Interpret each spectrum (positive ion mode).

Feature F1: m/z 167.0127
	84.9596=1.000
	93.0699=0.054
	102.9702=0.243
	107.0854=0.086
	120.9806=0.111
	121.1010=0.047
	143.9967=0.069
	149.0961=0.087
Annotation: Likely inorganic or metal-containing ion. Estimated probability 0.80. RT 2.7 min.

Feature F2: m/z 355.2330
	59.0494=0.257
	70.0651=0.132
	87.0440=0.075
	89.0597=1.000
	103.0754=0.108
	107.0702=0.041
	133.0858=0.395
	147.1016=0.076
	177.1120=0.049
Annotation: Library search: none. Candidate ion formulas, none certain: C17H31N4O4+ (98% of fragment height). Low-mass fragments fit 89.0597 C4H9O2+, 70.0651 C4H8N+, 59.0494 C3H7O+. Commonly read as 89.0597 (polyethylene glycol unit), though other structures fit. RT 2.7 min.

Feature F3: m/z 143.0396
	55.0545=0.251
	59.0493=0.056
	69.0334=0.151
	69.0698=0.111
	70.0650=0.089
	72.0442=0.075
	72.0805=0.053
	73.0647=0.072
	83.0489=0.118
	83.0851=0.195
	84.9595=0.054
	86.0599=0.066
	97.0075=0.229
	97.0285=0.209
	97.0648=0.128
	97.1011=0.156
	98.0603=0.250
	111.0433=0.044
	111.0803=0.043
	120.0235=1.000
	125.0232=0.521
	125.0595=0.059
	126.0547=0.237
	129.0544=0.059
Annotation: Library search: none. No formula scored well. Low-mass fragments fit 98.0603 C5H8NO+, 97.0648 C6H9O+, 69.0698 C5H9+. RT 2.7 min.

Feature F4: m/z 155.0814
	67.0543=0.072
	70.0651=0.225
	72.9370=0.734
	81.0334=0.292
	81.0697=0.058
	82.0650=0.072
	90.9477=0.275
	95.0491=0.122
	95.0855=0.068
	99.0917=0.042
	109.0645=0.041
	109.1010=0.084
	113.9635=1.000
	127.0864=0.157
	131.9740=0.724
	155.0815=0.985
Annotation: Fragments: 127.0864 C6H11N2O+, 95.0491 C6H7O+, 82.0650 C5H8N+, 81.0334 C5H5O+, 70.0651 C4H8N+, 67.0543 C5H7+. Composition C7H11N2O2+; not identified further. Much of the strong signal is not assigned to this ion. RT 2.7 min.

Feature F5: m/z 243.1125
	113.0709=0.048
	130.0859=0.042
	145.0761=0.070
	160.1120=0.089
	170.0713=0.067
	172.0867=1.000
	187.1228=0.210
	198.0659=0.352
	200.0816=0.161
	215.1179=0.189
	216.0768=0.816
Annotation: Composition C14H15N2O2+; not identified further. A better scan would help confirm this. RT 2.7 min.

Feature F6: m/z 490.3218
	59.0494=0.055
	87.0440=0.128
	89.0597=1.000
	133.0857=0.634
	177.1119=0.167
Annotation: Assigned ions: 177.1119 C8H17O4+, 133.0857 C6H13O3+, 89.0597 C4H9O2+, 87.0440 C4H7O2+, 59.0494 C3H7O+. Likely COCCOCCOCCOCCOCCOCCOCCOCCOCCOCCO (C21H44O11, [M+NH4]+). Estimated probability 0.72. RT 2.7 min.
Ranked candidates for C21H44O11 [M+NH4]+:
- COCCOCCOCCOCCOCCOCCOCCOCCOCCOCCO (0.72)
- something else (0.28)

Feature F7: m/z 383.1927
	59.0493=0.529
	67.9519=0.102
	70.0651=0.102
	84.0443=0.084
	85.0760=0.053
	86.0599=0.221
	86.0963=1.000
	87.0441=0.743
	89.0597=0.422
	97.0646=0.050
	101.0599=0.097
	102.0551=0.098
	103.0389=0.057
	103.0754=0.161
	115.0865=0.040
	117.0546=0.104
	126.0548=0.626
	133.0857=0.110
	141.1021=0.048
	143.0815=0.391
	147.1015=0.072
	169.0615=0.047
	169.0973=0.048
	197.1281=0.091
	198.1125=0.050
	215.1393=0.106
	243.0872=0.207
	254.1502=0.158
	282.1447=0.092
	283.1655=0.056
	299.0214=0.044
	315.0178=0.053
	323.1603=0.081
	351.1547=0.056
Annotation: Assigned ions: 87.0441 C4H7O2+, 86.0963 C5H12N+. Best ion formula, uncertain: C17H27N4O6+. Estimated probability 0.78. RT 2.8 min.

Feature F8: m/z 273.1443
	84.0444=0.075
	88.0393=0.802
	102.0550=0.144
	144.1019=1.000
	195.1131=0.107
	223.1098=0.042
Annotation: Best ion formula, uncertain: C12H21N2O5+. Likely class: Carboxylic acids and derivatives. Estimated probability 0.71. RT 2.8 min.

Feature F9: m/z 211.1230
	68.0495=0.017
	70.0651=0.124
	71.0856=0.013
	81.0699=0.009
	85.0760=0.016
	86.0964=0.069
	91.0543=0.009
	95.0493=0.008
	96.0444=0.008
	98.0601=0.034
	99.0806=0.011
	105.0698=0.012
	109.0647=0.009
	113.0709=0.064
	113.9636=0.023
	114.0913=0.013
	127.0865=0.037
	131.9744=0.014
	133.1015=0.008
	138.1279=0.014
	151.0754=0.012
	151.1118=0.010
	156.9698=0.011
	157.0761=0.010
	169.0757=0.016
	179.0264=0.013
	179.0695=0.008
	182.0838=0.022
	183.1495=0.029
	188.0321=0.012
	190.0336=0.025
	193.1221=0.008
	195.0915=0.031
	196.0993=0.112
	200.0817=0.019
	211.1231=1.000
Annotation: Composition C14H15N2+; not identified further. RT 2.8 min.

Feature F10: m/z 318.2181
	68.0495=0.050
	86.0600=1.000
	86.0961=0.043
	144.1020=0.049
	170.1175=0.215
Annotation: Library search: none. Candidate ion formulas, none certain: C18H28N3O2+ (82% of fragment height); C16H33NO3P+ (85% of fragment height). Low-mass fragments fit 86.0600 C4H8NO+, 68.0495 C4H6N+. RT 2.8 min.

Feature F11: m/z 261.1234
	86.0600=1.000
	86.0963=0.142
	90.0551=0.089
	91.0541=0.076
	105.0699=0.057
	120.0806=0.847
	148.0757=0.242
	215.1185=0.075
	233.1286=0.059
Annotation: [M+H]+ of C14H16N2O3; a weak lead is cyclo(-L-Phe-D-6-Hyp), O=C1C(Cc2ccccc2)N=C(O)C2(O)CCCN12 or something close to it. Estimated probability 0.60. RT 2.8 min.
Ranked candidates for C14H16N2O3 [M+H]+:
- cyclo(-L-Phe-D-6-Hyp), O=C1C(Cc2ccccc2)N=C(O)C2(O)CCCN12 (0.48)
- cyclo(Phe-4-Hyp), O=C1C(Cc2ccccc2)N=C(O)C2CC(O)CN12 (0.29)
- 3S-hydroxylcyclo(S-Pro-S-Phe), O=C1NC(Cc2ccccc2)C(=O)N2C(O)CCC12 (0.04)
- something else (0.19)

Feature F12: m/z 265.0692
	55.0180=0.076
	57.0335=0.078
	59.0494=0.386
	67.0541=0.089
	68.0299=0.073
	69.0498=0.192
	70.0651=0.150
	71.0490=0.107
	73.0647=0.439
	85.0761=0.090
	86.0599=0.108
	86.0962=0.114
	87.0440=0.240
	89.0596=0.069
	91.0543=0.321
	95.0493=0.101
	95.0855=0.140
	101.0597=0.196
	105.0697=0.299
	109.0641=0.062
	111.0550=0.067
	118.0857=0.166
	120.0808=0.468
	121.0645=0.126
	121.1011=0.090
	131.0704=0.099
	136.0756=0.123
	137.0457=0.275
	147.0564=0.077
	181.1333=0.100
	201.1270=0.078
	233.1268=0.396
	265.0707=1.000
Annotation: Composition C12H10N4NaO2+; not identified further. Another ion of the same compound would help confirm this. RT 2.8 min.

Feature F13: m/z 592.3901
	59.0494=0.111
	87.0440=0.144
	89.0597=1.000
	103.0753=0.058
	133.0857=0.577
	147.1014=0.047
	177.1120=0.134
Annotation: Main product ions: 177.1120 C8H17O4+, 133.0857 C6H13O3+, 103.0753 C5H11O2+, 89.0597 C4H9O2+, 87.0440 C4H7O2+, 59.0494 C3H7O+. C26H58NO13+; most likely C26H54O13 as [M+NH4]+. No structure assigned. Estimated probability 0.80. RT 2.8 min.
Ranked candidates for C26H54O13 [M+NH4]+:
- CCOCCOCCOCCOCCOCCOCCOCCOCCOCCOCCOCCOCCO (0.16)
- OCCOCCOCCOCCOCCOCCCCOCCOCCOCCOCCOCCOCCO (0.09)
- something else (0.75)

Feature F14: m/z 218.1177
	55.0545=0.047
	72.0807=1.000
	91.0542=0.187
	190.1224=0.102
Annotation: Tentatively phenylacetylvaline, CC(C)C(NC(=O)Cc1ccccc1)C(=O)O (C13H17NO3, [M+H-H2O]+). Estimated probability 0.58. RT 2.8 min.
Ranked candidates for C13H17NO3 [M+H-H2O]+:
- phenylacetylvaline, CC(C)C(NC(=O)Cc1ccccc1)C(=O)O (0.58)
- something else (0.42)

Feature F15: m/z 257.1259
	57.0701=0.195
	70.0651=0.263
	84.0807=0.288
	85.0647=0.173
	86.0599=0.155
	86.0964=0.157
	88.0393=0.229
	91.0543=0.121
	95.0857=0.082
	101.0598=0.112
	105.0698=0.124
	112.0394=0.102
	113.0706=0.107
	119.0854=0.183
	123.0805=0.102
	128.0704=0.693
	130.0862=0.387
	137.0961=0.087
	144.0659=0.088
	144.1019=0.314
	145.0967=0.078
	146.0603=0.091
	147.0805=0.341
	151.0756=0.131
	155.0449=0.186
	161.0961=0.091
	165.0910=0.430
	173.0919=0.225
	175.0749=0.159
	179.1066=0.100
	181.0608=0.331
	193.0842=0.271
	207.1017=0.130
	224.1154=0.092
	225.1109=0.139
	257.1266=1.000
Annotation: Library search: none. Candidate ion formulas, none certain: C8H22N2O5P+ (81% of fragment height). Low-mass fragments fit 144.1019 C7H14NO2+, 84.0807 C5H10N+, 70.0651 C4H8N+. Commonly read as 84.0807 (lysine or pipecolate immonium), 70.0651 (proline immonium), though other structures fit. RT 2.8 min.

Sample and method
Organism or sample type: Ruegeria arenilitoris
Instrument: Q Exactive Plus
Preparation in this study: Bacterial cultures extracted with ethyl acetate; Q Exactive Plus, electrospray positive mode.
Sample metadata: method: Q Exactive Plus, positive ESI; material: bacterial culture extract from marine coral isolate; extract: ethyl acetate
Dataset: 18 Bacterial Strains 03092020
MassIVE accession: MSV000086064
